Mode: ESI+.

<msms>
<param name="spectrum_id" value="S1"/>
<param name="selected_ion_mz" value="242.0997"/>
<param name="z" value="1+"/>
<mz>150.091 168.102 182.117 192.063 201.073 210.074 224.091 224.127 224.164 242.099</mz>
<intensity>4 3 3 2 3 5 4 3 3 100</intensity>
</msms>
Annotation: Ion C9H17NNaO5+, likely [M+Na]+ of C9H17NO5; structure open. Elutes at 1.0 min.
Fragment ions: 150.091: C9H12NO+ loss of H5NaO4 | 168.102: C9H14NO2+ loss of H3NaO3 | 201.073: C7H14NaO5+ loss of C2H3N | 210.074: C8H13NNaO4+ loss of CH4O | 242.099: C9H17NNaO5+ precursor

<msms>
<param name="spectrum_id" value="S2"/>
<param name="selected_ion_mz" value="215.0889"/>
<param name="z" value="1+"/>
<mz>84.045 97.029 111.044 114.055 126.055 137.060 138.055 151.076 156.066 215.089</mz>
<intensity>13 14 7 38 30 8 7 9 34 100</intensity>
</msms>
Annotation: Best ion formula, uncertain: C8H16NaO5+. A better scan would help confirm this. Elutes at 1.0 min.

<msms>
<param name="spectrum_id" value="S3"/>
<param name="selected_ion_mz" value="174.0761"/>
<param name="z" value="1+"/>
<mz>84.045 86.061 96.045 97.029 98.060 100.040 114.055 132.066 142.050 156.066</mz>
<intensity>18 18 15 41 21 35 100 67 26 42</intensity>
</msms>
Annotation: The ion is C7H12NO4+. A better scan would help confirm this. Elutes at 1.0 min.
Fragment ions: 84.045: C4H6NO+ loss of C3H6O3 | 86.061: C4H8NO+ loss of C3H4O3 | 96.045: C5H6NO+ loss of C2H6O3 | 97.029: C5H5O2+ loss of C2H7NO2 | 98.060: C5H8NO+ loss of C2H4O3 | 100.040: C4H6NO2+ loss of C3H6O2 | 114.055: C5H8NO2+ loss of C2H4O2 | 132.066: C5H10NO3+ loss of C2H2O | 142.050: C6H8NO3+ loss of CH4O | 156.066: C7H10NO3+ loss of H2O

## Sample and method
Source given for the study: environmental samples
MS platform: Q Exactive
Preparation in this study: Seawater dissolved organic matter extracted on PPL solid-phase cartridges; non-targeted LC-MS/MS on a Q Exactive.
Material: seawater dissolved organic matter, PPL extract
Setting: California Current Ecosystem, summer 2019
Extract: PPL solid-phase extraction
Dataset: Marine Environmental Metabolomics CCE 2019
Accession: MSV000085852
